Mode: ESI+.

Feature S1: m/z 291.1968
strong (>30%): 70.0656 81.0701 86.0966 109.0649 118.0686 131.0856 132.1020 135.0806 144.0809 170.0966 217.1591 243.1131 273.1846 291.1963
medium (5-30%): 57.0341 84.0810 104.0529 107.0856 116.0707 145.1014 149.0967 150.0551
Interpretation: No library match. No confident formula. Small ions: 149.0967 C10H13O+, 145.1014 C11H13+, 131.0856 C10H11+, 107.0856 C8H11+, 86.0966 C5H12N+, 84.0810 C5H10N+, 81.0701 C6H9+, 70.0656 C4H8N+, 57.0341 C3H5O+. Often a marker: 86.0966 (leucine or isoleucine immonium), 84.0810 (lysine or pipecolate immonium), 70.0656 (proline immonium); isomers are possible. Retention 155 s.

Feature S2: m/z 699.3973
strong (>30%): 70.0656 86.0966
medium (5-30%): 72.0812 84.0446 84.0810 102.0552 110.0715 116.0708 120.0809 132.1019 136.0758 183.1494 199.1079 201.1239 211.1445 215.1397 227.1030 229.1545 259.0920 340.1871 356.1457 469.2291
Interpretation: Ion C32H55N6O11+, likely [M+H]+ of C32H54N6O11; structure open. This scan alone may not settle the call. Retention 156 s.
Peak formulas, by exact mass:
70.0656 = C4H8N+
72.0812 = C4H10N+
84.0446 = C4H6NO+
84.0810 = C5H10N+
86.0966 = C5H12N+
102.0552 = C4H8NO2+
110.0715 = C5H8N3+
116.0708 = C5H10NO2+
132.1019 = C6H14NO2+
136.0758 = C8H10NO+
183.1494 = C10H19N2O+
199.1079 = C9H15N2O3+
201.1239 = C9H17N2O3+
211.1445 = C11H19N2O2+
215.1397 = C10H19N2O3+
229.1545 = C11H21N2O3+
259.0920 = C10H15N2O6+
340.1871 = C16H26N3O5+
469.2291 = C21H33N4O8+

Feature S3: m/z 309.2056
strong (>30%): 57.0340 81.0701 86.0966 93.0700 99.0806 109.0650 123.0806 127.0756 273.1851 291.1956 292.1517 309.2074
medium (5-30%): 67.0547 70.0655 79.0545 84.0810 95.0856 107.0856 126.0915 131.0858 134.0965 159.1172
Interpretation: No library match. No confident formula. Mass differences fit H2O to 291.1956, 2 H2O to 273.1851. Small ions: 159.1172 C12H15+, 134.0965 C9H12N+, 131.0858 C10H11+, 107.0856 C8H11+, 95.0856 C7H11+, 93.0700 C7H9+, 86.0966 C5H12N+, 84.0810 C5H10N+, 81.0701 C6H9+, 79.0545 C6H7+, 70.0655 C4H8N+, 67.0547 C5H7+, 57.0340 C3H5O+. Often a marker: 86.0966 (leucine or isoleucine immonium), 84.0810 (lysine or pipecolate immonium), 70.0655 (proline immonium); isomers are possible. Retention 156 s.

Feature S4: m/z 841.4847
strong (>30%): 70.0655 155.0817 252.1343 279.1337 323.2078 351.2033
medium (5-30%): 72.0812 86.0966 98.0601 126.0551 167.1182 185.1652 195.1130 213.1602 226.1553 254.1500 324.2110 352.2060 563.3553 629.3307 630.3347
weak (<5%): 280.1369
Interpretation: Ion C42H65N8O10+, likely [M+H]+ of C42H64N8O10; structure open. Retention 156 s.
Peak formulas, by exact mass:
70.0655 = C4H8N+
72.0812 = C4H10N+
86.0966 = C5H12N+
98.0601 = C5H8NO+
126.0551 = C6H8NO2+
155.0817 = C7H11N2O2+
167.1182 = C9H15N2O+
185.1652 = C10H21N2O+
195.1130 = C10H15N2O2+
213.1602 = C11H21N2O2+
226.1553 = C11H20N3O2+
252.1343 = C12H18N3O3+
254.1500 = C12H20N3O3+
279.1337 = C14H19N2O4+

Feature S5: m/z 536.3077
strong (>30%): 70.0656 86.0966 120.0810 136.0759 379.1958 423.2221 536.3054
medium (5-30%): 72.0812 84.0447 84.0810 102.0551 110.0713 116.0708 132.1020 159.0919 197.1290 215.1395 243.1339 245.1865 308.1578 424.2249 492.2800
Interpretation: Ion formula probably C26H42N5O7+. This scan alone may not settle the call. Retention 157 s.
Peak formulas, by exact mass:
70.0656 = C4H8N+
72.0812 = C4H10N+
84.0447 = C4H6NO+
84.0810 = C5H10N+
86.0966 = C5H12N+
102.0551 = C4H8NO2+
110.0713 = C5H8N3+
116.0708 = C5H10NO2+
132.1020 = C6H14NO2+
136.0759 = C8H10NO+
159.0919 = C10H11N2+
197.1290 = C10H17N2O2+
215.1395 = C10H19N2O3+
243.1339 = C11H19N2O4+
245.1865 = C12H25N2O3+
308.1578 = C10H22N5O6+
379.1958 = C18H27N4O5+
423.2221 = C20H31N4O6+
492.2800 = C24H38N5O6+ loss of C2H4O
536.3054 = precursor

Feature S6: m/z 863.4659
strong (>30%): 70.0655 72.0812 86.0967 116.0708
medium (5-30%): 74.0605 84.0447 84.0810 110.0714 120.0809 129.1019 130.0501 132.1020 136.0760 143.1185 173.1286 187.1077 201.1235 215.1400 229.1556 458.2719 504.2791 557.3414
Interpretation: Ion C42H64N8NaO10+, likely [M+Na]+ of C42H64N8O10; structure open. This ion alone may not settle the call. Retention 157 s.
Peak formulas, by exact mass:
70.0655 = C4H8N+
72.0812 = C4H10N+
74.0605 = C3H8NO+
84.0447 = C4H6NO+
84.0810 = C5H10N+
86.0967 = C5H12N+
110.0714 = C5H8N3+
116.0708 = C5H10NO2+
129.1019 = C6H13N2O+
130.0501 = C5H8NO3+
132.1020 = C6H14NO2+
136.0760 = C8H10NO+
143.1185 = C7H15N2O+
173.1286 = C8H17N2O2+
187.1077 = C8H15N2O3+
201.1235 = C9H17N2O3+

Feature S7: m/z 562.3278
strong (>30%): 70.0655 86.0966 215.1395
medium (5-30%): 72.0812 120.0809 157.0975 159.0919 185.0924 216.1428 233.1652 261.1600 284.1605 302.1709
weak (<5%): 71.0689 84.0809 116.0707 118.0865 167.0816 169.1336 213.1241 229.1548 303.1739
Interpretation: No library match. No confident formula. Small ions: 159.0919 C10H11N2+, 86.0966 C5H12N+, 72.0812 C4H10N+, 70.0655 C4H8N+. Often a marker: 86.0966 (leucine or isoleucine immonium), 70.0655 (proline immonium); isomers are possible. Retention 157 s.

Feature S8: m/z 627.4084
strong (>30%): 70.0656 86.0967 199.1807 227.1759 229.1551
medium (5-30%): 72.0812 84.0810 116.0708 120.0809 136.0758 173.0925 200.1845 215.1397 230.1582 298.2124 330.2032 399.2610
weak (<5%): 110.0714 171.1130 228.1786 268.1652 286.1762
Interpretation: Ion formula probably C30H55N6O8+. Retention 158 s.
Peak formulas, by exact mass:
70.0656 = C4H8N+
72.0812 = C4H10N+
84.0810 = C5H10N+
86.0967 = C5H12N+
110.0714 = C5H8N3+
116.0708 = C5H10NO2+
136.0758 = C8H10NO+
171.1130 = C8H15N2O2+
173.0925 = C7H13N2O3+
199.1807 = C11H23N2O+
215.1397 = C10H19N2O3+
227.1759 = C12H23N2O2+
229.1551 = C11H21N2O3+
268.1652 = C13H22N3O3+
286.1762 = C13H24N3O4+
298.2124 = C15H28N3O3+
330.2032 = C15H28N3O5+
399.2610 = C19H35N4O5+

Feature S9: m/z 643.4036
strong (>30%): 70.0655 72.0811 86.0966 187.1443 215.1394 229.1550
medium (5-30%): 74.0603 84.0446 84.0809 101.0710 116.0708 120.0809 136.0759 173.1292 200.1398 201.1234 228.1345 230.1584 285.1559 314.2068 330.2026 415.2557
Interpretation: Ion C30H55N6O9+, likely [M+H]+ of C30H54N6O9; structure open. Retention 158 s.
Peak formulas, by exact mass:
70.0655 = C4H8N+
72.0811 = C4H10N+
74.0603 = C3H8NO+
84.0446 = C4H6NO+
84.0809 = C5H10N+
86.0966 = C5H12N+
101.0710 = C4H9N2O+
116.0708 = C5H10NO2+
136.0759 = C8H10NO+
173.1292 = C8H17N2O2+
187.1443 = C9H19N2O2+
200.1398 = C9H18N3O2+
201.1234 = C9H17N2O3+
215.1394 = C10H19N2O3+
228.1345 = C10H18N3O3+
229.1550 = C11H21N2O3+
314.2068 = C15H28N3O4+
330.2026 = C15H28N3O5+
415.2557 = C19H35N4O6+

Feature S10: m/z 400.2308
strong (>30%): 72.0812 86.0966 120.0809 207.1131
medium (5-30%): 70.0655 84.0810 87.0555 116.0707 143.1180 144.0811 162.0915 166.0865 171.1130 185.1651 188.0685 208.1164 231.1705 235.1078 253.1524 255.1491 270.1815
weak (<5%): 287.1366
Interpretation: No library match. No confident formula. Small ions: 144.0811 C10H10N+, 116.0707 C5H10NO2+, 87.0555 C3H7N2O+, 86.0966 C5H12N+, 84.0810 C5H10N+, 72.0812 C4H10N+, 70.0655 C4H8N+. Often a marker: 86.0966 (leucine or isoleucine immonium), 70.0655 (proline immonium); isomers are possible. Retention 159 s.

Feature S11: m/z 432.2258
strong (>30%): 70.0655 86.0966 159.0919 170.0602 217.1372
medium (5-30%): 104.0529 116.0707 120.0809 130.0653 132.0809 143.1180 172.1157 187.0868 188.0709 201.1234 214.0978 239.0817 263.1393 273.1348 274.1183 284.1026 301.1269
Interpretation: [M+H]+ of C21H29N5O5; a weak lead is CCC(C)C(NC(=O)C(CC(N)=O)NC(=O)C(N)Cc1c[nH]c2ccccc12)C(=O)O or something close to it. Retention 159 s.
Peak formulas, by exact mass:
70.0655 = C4H8N+
86.0966 = C5H12N+
116.0707 = C5H10NO2+
130.0653 = C9H8N+
132.0809 = C9H10N+
143.1180 = C7H15N2O+
159.0919 = C10H11N2+
170.0602 = C11H8NO+
187.0868 = C11H11N2O+
188.0709 = C11H10NO2+
201.1234 = C9H17N2O3+
214.0978 = C12H12N3O+
239.0817 = C14H11N2O2+
263.1393 = C14H19N2O3+
273.1348 = C14H17N4O2+
274.1183 = C14H16N3O3+
284.1026 = C15H14N3O3+

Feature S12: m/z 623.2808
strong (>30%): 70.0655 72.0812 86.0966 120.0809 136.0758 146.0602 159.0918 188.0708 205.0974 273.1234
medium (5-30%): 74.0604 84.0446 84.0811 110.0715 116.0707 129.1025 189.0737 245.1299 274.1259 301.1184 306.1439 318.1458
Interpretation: Ion formula probably C31H39N6O8+. Retention 159 s.
Peak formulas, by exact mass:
70.0655 = C4H8N+
72.0812 = C4H10N+
74.0604 = C3H8NO+
84.0446 = C4H6NO+
84.0811 = C5H10N+
86.0966 = C5H12N+
110.0715 = C5H8N3+
116.0707 = C5H10NO2+
129.1025 = C6H13N2O+
136.0758 = C8H10NO+
146.0602 = C9H8NO+
159.0918 = C10H11N2+
188.0708 = C11H10NO2+
205.0974 = C11H13N2O2+
245.1299 = C14H17N2O2+
273.1234 = C15H17N2O3+
318.1458 = C16H20N3O4+

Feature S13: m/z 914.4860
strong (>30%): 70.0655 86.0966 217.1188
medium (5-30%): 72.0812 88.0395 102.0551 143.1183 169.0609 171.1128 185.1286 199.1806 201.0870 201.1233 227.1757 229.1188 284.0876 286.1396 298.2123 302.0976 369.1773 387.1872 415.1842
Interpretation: Ion formula probably C40H68N9O15+. Retention 160 s.
Peak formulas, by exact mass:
70.0655 = C4H8N+
72.0812 = C4H10N+
86.0966 = C5H12N+
88.0395 = C3H6NO2+
102.0551 = C4H8NO2+
143.1183 = C7H15N2O+
169.0609 = C7H9N2O3+
171.1128 = C8H15N2O2+
185.1286 = C9H17N2O2+
199.1806 = C11H23N2O+
201.0870 = C8H13N2O4+
201.1233 = C9H17N2O3+
227.1757 = C12H23N2O2+
284.0876 = C11H14N3O6+
286.1396 = C12H20N3O5+
298.2123 = C15H28N3O3+

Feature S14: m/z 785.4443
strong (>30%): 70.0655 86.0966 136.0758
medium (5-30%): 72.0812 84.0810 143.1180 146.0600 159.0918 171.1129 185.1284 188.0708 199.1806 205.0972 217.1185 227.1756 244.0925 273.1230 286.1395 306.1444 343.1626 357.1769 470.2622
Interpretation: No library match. No confident formula. Small ions: 159.0918 C10H11N2+, 86.0966 C5H12N+, 84.0810 C5H10N+, 72.0812 C4H10N+, 70.0655 C4H8N+. Often a marker: 86.0966 (leucine or isoleucine immonium), 70.0655 (proline immonium); isomers are possible. Retention 160 s.

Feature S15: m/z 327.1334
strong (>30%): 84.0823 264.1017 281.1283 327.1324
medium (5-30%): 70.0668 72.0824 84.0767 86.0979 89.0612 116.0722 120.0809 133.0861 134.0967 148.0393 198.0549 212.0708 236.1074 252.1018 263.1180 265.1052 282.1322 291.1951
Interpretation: Ion C18H19N2O4+, likely [M+H]+ of C18H18N2O4; structure open. Retention 160 s.
Ranked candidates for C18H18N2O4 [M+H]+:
NC(CCCCN1C(=O)c2cccc3cccc(c23)C1=O)C(=O)O (in silico) 18%
something else 82%
Peak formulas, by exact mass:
134.0967 = C9H12N+
148.0393 = C8H6NO2+
198.0549 = C12H8NO2+
212.0708 = C13H10NO2+
236.1074 = C16H14NO+ loss of C2H5NO3
252.1018 = C16H14NO2+ loss of C2H5NO2
263.1180 = C17H15N2O+ loss of CH2O2 + H2O
264.1017 = C17H14NO2+ loss of CH5NO2
281.1283 = C17H17N2O2+ loss of CH2O2
327.1324 = precursor

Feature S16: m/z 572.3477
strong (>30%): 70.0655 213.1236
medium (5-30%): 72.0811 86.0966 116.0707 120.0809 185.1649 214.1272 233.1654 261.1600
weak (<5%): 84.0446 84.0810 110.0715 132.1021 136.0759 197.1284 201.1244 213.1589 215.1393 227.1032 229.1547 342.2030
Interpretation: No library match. Tentative formulas, best first: C35H46N3O4+ 0.14. Small ions: 116.0707 C5H10NO2+, 86.0966 C5H12N+, 72.0811 C4H10N+, 70.0655 C4H8N+. Often a marker: 86.0966 (leucine or isoleucine immonium), 70.0655 (proline immonium); isomers are possible. Retention 161 s.

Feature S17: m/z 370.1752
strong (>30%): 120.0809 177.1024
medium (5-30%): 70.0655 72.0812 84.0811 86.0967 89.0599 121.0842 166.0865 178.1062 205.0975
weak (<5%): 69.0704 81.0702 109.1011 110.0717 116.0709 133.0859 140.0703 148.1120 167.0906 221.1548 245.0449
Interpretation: [M+H]+ of C20H23N3O4; a weak lead is Gly-Phe-Phe, NCC(=O)NC(Cc1ccccc1)C(=O)NC(Cc1ccccc1)C(=O)O or something close to it. Class: Carboxylic acids and derivatives. Retention 161 s.
Ranked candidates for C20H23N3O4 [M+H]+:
Gly-Phe-Phe, NCC(=O)NC(Cc1ccccc1)C(=O)NC(Cc1ccccc1)C(=O)O 65%
Phe-Gly-Phe, NC(Cc1ccccc1)C(=O)NCC(=O)NC(Cc1ccccc1)C(=O)O 5%
something else 30%
Peak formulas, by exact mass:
70.0655 = C4H8N+
72.0812 = C4H10N+
84.0811 = C5H10N+
86.0967 = C5H12N+
116.0709 = C5H10NO2+
166.0865 = C9H12NO2+
177.1024 = C10H13N2O+
205.0975 = C11H13N2O2+

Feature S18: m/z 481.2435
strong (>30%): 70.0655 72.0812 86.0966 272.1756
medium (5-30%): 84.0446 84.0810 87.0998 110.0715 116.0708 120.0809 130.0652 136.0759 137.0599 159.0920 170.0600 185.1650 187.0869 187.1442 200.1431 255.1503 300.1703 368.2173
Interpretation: [M+H]+ of C26H32N4O5; a weak lead is CCC(C)C(NC(=O)C(N)Cc1c[nH]c2ccccc12)C(=O)NC(Cc1ccc(O)cc1)C(=O)O or something close to it. Retention 161 s.
Ranked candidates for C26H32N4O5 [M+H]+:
CCC(C)C(NC(=O)C(N)Cc1c[nH]c2ccccc12)C(=O)NC(Cc1ccc(O)cc1)C(=O)O 9%
CC(C)CC(N)C(=O)NC(Cc1c[nH]c2ccccc12)C(=O)NC(Cc1ccc(O)cc1)C(=O)O 4%
something else 87%
Peak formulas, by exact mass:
70.0655 = C4H8N+
72.0812 = C4H10N+
84.0446 = C4H6NO+
84.0810 = C5H10N+
86.0966 = C5H12N+
110.0715 = C5H8N3+
116.0708 = C5H10NO2+
130.0652 = C9H8N+
136.0759 = C8H10NO+
137.0599 = C8H9O2+
159.0920 = C10H11N2+
170.0600 = C11H8NO+
185.1650 = C10H21N2O+
187.0869 = C11H11N2O+
187.1442 = C9H19N2O2+
200.1431 = C14H18N+
255.1503 = C16H19N2O+
272.1756 = C16H22N3O+
300.1703 = C17H22N3O2+

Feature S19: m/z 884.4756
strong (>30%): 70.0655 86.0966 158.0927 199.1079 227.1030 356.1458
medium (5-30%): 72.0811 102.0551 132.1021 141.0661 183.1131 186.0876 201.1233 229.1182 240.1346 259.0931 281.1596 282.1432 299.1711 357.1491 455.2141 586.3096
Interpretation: Ion C39H66N9O14+, likely [M+H]+ of C39H65N9O14; structure open. Retention 161 s.
Peak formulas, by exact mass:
70.0655 = C4H8N+
72.0811 = C4H10N+
86.0966 = C5H12N+
102.0551 = C4H8NO2+
132.1021 = C6H14NO2+
141.0661 = C6H9N2O2+
158.0927 = C6H12N3O2+
183.1131 = C9H15N2O2+
186.0876 = C7H12N3O3+
199.1079 = C9H15N2O3+
201.1233 = C9H17N2O3+
229.1182 = C10H17N2O4+
240.1346 = C11H18N3O3+
282.1432 = C9H16N9O2+

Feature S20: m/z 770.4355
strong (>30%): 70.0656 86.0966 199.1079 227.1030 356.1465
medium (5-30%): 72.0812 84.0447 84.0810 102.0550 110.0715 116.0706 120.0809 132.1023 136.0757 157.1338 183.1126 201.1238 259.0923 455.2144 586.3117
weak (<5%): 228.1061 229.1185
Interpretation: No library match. No confident formula. Small ions: 132.1023 C6H14NO2+, 116.0706 C5H10NO2+, 102.0550 C4H8NO2+, 86.0966 C5H12N+, 84.0810 C5H10N+, 84.0447 C4H6NO+, 72.0812 C4H10N+, 70.0656 C4H8N+. Often a marker: 86.0966 (leucine or isoleucine immonium), 70.0656 (proline immonium); isomers are possible. Retention 162 s.

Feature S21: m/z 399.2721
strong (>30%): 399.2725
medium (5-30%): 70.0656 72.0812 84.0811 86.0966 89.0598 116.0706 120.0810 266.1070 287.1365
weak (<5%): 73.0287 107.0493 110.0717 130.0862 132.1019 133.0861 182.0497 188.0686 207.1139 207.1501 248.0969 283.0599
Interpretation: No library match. No confident formula. Small ions: 116.0706 C5H10NO2+, 89.0598 C4H9O2+, 86.0966 C5H12N+, 84.0811 C5H10N+, 73.0287 C3H5O2+, 72.0812 C4H10N+, 70.0656 C4H8N+. Often a marker: 89.0598 (polyethylene glycol unit), 86.0966 (leucine or isoleucine immonium), 84.0811 (lysine or pipecolate immonium); isomers are possible. Retention 162 s.

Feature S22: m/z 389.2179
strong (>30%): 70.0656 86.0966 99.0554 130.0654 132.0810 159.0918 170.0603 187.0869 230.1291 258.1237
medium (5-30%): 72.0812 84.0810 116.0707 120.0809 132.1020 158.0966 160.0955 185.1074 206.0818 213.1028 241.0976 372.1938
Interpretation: [M+H]+ of C20H28N4O4; a weak lead is CC(C)CC(NC(=O)C(C)NC(=O)C(N)Cc1c[nH]c2ccccc12)C(=O)O or something close to it. Retention 162 s.
Ranked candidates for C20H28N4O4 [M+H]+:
CC(C)CC(NC(=O)C(C)NC(=O)C(N)Cc1c[nH]c2ccccc12)C(=O)O 15%
CCC(C)C(NC(=O)C(C)NC(=O)C(N)Cc1c[nH]c2ccccc12)C(=O)O 8%
something else 77%
Peak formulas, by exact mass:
70.0656 = C4H8N+
72.0812 = C4H10N+
84.0810 = C5H10N+
86.0966 = C5H12N+
99.0554 = C4H7N2O+
116.0707 = C5H10NO2+
130.0654 = C9H8N+
132.0810 = C9H10N+
132.1020 = C6H14NO2+
158.0966 = C11H12N+
159.0918 = C10H11N2+
170.0603 = C11H8NO+
185.1074 = C12H13N2+
187.0869 = C11H11N2O+
206.0818 = C11H12NO3+
213.1028 = C13H13N2O+
230.1291 = C13H16N3O+
241.0976 = C14H13N2O2+
258.1237 = C14H16N3O2+
372.1938 = C20H26N3O4+ loss of NH3

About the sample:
Source: Mus musculus
Acquired on: QExactive
This injection: time: 1 week; strain: DBA/2J; material: feces
Dataset: Mouse Paroxetine administration
